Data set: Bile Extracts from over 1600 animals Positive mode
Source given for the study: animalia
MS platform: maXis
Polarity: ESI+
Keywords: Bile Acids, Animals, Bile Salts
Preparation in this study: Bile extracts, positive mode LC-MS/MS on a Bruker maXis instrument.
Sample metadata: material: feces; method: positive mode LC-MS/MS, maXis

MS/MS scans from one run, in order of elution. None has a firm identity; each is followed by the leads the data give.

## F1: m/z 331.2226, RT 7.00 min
strong (>30%): 331.223 [precursor]
medium (5-30%): 95.084 105.068 107.087 [C8H11+] 109.101 [C8H13+] 119.086 [C9H11+] 121.099 122.099 133.080 133.102 [C10H13+ (loss of C9H19NaO3)] 135.112 145.101 [C11H13+ (loss of C8H19NaO3)] 149.021 [C6H6NaO3+ (loss of C13H26)] 149.132 [C11H17+ (loss of C8H15NaO3)] 159.119 161.134 175.153 189.162 255.156 259.156 294.233 312.257
weak (<5%): 102.072 123.119 124.110 131.079 136.998 147.113 161.121 163.147 [C12H19+ (loss of C7H13NaO3)] 171.121 174.137 187.144 211.149 [C16H19+ (loss of C3H13NaO3)] 241.185 322.263
Tentatively the lipid FA 18:3;O methyl ester (C19H32O3, [M+Na]+). This ion alone may not settle the call. Confidence 0.68.

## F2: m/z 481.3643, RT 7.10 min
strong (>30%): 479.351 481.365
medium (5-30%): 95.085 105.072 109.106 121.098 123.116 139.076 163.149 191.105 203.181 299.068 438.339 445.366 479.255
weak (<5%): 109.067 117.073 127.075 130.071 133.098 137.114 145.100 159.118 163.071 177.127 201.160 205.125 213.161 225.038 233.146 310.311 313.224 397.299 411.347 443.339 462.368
Best ion formula, uncertain: C32H49O3+. This ion alone may not settle the call.

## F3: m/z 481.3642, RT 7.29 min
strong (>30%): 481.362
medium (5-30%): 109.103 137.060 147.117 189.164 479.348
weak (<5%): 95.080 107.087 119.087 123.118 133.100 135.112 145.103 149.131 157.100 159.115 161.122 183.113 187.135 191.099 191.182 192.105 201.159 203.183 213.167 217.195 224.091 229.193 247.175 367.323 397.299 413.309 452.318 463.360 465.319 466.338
Best ion formula, uncertain: C32H49O3+. This ion alone may not settle the call.

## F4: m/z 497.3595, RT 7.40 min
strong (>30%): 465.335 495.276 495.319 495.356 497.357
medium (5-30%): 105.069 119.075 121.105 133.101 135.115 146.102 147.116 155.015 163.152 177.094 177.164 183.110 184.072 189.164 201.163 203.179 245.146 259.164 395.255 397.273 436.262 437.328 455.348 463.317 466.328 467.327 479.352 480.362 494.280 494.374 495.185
Precursor loses H2O to 479.352, CH4O to 465.335, C2H2O to 455.348. Low-mass fragments fit 133.101 C10H13+. No confident formula. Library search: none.

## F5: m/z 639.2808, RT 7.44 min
strong (>30%): 563.266 [C34H35N4O4+ (loss of C2H4O3)] 567.294 [C34H39N4O4+ (loss of C2O3)] 568.299
medium (5-30%): 416.195 [C25H26N3O3+] 421.236 422.246 451.210 466.230 479.245 481.261 503.240 507.275 508.280 [C34H38NO3+ (loss of C2HN3O4)] 535.269 536.276 537.255 551.264 [C33H35N4O4+ (loss of C3H4O3)] 564.269 565.273 [C35H37N2O5+ (loss of CH2N2O2)] 566.286 569.303 580.267 595.289 [C35H39N4O5+ (loss of CO2)] 596.291 637.442 639.282 [precursor]
weak (<5%): 444.228 452.219 465.231 480.248 492.212 493.225 504.250 538.257 552.271 636.483
Best ion formula, uncertain: C36H39N4O7+. The call may need more than this one scan. Confidence 0.52.

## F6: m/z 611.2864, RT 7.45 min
strong (>30%): 503.245 535.269 [C33H35N4O3+ (loss of C2H4O3)] 567.296 [C34H39N4O4+ (loss of CO2)] 579.260 [C34H35N4O5+ (loss of CH4O)] 611.286 [precursor]
medium (5-30%): 279.230 421.238 465.221 491.213 [C28H31N2O6+ (loss of C7H8N2)] 492.211 504.245 [C29H34N3O5+ (loss of C6H5NO)] 505.253 507.280 508.284 536.273 551.261 [C33H35N4O4+ (loss of C2H4O2)] 552.269 568.298 569.305 580.260 581.258 593.273 [C35H37N4O5+ (loss of H2O)] 594.283 609.437
weak (<5%): 109.100 [C8H13+] 121.101 [C9H13+] 261.219 452.214 476.259 479.243 [C30H31N4O2+ (loss of C5H8O4)] 491.247 491.288 537.279 [C34H37N2O4+ (loss of CH2N2O2)] 553.268 [C34H37N2O5+ (loss of CH2N2O)] 608.369 608.424
C35H39N4O6+; most likely C35H38N4O6 as [M+H]+. No structure assigned. Confidence 0.82.

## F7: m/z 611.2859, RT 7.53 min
strong (>30%): 567.295 [C34H39N4O4+ (loss of CO2)] 568.299 611.284 [precursor]
medium (5-30%): 503.243 535.270 [C33H35N4O3+ (loss of C2H4O3)] 536.270 569.303 593.273 [C35H37N4O5+ (loss of H2O)]
weak (<5%): 465.226 480.252 504.248 579.260 [C34H35N4O5+ (loss of CH4O)] 594.278
C35H39N4O6+; most likely C35H38N4O6 as [M+H]+. No structure assigned. Confidence 0.88.
Candidates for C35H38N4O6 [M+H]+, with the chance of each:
  0.23 CCC1c2cc3[nH]c4c(c3C)C(=O)C(C(=O)O)c4c3nc(cc4[nH]c(cc(n2)C1C)c(C(C)=O)c4C)C(C)C3CCC(=O)OC
  0.77 something else

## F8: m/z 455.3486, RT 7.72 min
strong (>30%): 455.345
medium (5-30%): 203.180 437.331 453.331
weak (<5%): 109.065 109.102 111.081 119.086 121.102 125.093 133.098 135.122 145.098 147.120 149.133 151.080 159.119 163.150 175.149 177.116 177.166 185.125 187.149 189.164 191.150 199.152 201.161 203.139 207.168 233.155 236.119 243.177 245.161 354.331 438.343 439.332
Low-mass fragments fit 163.150 C12H19+, 149.133 C11H17+, 121.102 C9H13+, 109.102 C8H13+. No confident formula. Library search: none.

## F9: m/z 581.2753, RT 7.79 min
strong (>30%): 537.282 [C33H37N4O3+ (loss of CO2)] 581.275 [precursor]
medium (5-30%): 476.219 509.289 [C32H37N4O2+ (loss of C2O3)] 510.297 535.266 [C33H35N4O3+ (loss of CH2O2)] 536.276 538.288 549.247 [C33H33N4O4+ (loss of CH4O)] 550.255 551.267 [C33H35N4O4+ (loss of CH2O)] 552.271 553.282 [C33H37N4O4+ (loss of CO)] 554.282 563.266 [C34H35N4O4+ (loss of H2O)] 564.264 579.426
weak (<5%): 123.043 [C7H7O2+] 421.232 435.212 [C27H31O5+ (loss of C7H6N4)] 450.245 [C31H32NO2+ (loss of C3H5N3O3)] 451.241 [C30H31N2O2+ (loss of C4H6N2O3)] 465.226 [C29H29N4O2+ (loss of C5H8O3)] 466.235 477.226 [C30H29N4O2+ (loss of C4H8O3)] 477.256 [C32H33N2O2+ (loss of C2H4N2O3)] 479.244 [C30H31N4O2+ (loss of C4H6O3)] 493.266 503.239 [C32H31N4O2+ (loss of C2H6O3)] 507.275 [C32H35N4O2+ (loss of C2H2O3)] 508.278 521.252 [C32H33N4O3+ (loss of C2H4O2)] 523.237 [C31H31N4O4+ (loss of C3H6O)] 539.287 553.190 565.261
C34H37N4O5+; most likely C34H36N4O5 as [M+H]+. No structure assigned. Likely class: Tetrapyrroles and derivatives. A better scan would help confirm this. Confidence 0.83.
Candidates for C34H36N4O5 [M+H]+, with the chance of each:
  0.21 C=CC1=C(C)c2cc3nc(c4c5[nH]c(cc6[nH]c(cc1n2)C(C)C6CC)c(C)c5C(=O)OC4=O)C(CCC(=O)OC)C3C
  0.09 C=Cc1c2[nH]c(c1C)C=C1NC(=C3CC(=O)OC(=O)c4c3[nH]c(c4C)C=c3[nH]c(c(C)c3CC)=C2)C(CCC(=O)O)C1C
  0.03 C=Cc1c2[nH]c(c1C)C=C1NC(=C3c4[nH]c(c(C)c4C(=O)C3C(=O)O)C=c3[nH]c(c(C)c3CC)=C2)C(CCC(=O)O)C1C
  0.67 something else

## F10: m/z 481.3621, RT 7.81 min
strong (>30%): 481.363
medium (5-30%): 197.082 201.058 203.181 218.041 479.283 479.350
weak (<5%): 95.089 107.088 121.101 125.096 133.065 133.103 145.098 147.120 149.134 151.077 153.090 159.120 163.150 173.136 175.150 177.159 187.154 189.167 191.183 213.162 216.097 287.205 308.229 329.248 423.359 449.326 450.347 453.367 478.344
Precursor loses CO to 453.367. Low-mass fragments fit 149.134 C11H17+. No confident formula. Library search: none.

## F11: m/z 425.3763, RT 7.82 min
strong (>30%): 95.087 107.087 [C8H11+] 109.102 [C8H13+] 119.085 [C9H11+] 121.102 [C9H13+] 133.100 [C10H13+] 135.117 [C10H15+] 137.129 143.088 145.103 [C11H13+] 147.116 [C11H15+] 149.132 [C11H17+] 159.117 [C12H15+] 161.098 161.134 163.111 [C11H15O+] 163.147 [C12H19+] 173.095 [C12H13O+] 173.132 [C13H17+] 175.148 [C13H19+] 177.166 185.132 [C14H17+] 187.147 [C14H19+] 189.162 [C14H21+] 191.176 199.148 [C15H19+] 201.165 [C15H21+] 203.180 [C15H23+] 213.163 [C16H21+] 215.180 [C16H23+] 217.194 [C16H25+] 227.179 [C17H23+ (loss of C13H26O)] 229.193 [C17H25+ (loss of C13H24O)] 255.209 [C19H27+ (loss of C11H22O)] 283.243 [C21H31+ (loss of C9H18O)] 409.344 [C29H45O+ (loss of CH4)]
The ion is C30H49O+. Confidence 0.99.

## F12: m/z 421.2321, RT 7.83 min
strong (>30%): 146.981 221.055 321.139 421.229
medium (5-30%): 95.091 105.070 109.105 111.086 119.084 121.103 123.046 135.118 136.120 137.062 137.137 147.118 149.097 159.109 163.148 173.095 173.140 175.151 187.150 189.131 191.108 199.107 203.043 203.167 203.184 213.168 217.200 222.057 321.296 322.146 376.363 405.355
The ion is C18H39NaO7P+.

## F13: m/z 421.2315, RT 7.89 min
strong (>30%): 137.132 [C10H17+] 146.982 [C2H5NaO4P+] 221.057 321.142 [C12H27NaO6P+ (loss of C6H12O)] 421.230 [precursor]
medium (5-30%): 95.087 [C7H11+] 105.066 109.101 [C8H13+] 110.103 121.103 124.125 133.100 135.118 [C10H15+] 145.102 [C11H13+] 147.122 149.133 [C11H17+] 153.056 [C8H9O3+] 157.100 161.130 173.129 175.145 187.153 189.160 201.160 203.040 203.183 213.164 [C16H21+] 217.200 227.178 229.184 245.190 255.198 281.246 [C16H34NaO2+ (loss of C2H5O5P)] 321.080 322.144 419.315
Tentatively Tri(butoxyethyl)phosphate, CCCCOCCOP(=O)(OCCOCCCC)OCCOCCCC (C18H39O7P, [M+Na]+). Confidence 0.56.
Candidates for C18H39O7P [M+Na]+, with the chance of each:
  0.62 Tri(butoxyethyl)phosphate, CCCCOCCOP(=O)(OCCOCCCC)OCCOCCCC
  0.38 something else

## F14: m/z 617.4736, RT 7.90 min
strong (>30%): 319.224 321.236 [C18H34NaO3+]
medium (5-30%): 107.087 [C8H11+] 173.131 320.227 321.165 322.243 337.228 615.427
weak (<5%): 109.104 131.088 135.076 135.116 [C10H15+] 175.148 [C13H19+] 185.133 [C14H17+] 203.179 320.182 539.990 589.424 601.437 614.410 614.476
C36H66NaO6+; most likely C36H66O6 as [M+Na]+. No structure assigned. Confidence 0.73.

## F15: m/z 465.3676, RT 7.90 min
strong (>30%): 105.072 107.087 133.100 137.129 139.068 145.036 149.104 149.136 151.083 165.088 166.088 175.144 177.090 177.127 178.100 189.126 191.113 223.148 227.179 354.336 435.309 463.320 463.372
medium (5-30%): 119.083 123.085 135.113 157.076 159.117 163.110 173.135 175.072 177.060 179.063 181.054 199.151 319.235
Low-mass fragments fit 159.117 C12H15+, 107.087 C8H11+. No confident formula. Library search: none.

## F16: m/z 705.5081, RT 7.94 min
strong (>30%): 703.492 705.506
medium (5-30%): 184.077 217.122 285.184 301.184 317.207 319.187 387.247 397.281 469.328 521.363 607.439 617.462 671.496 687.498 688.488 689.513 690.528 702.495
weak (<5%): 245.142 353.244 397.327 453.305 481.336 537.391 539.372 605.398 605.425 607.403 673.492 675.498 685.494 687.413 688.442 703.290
Precursor loses NH3 to 688.488, H2O to 687.498, CH2O to 675.498. No confident formula. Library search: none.
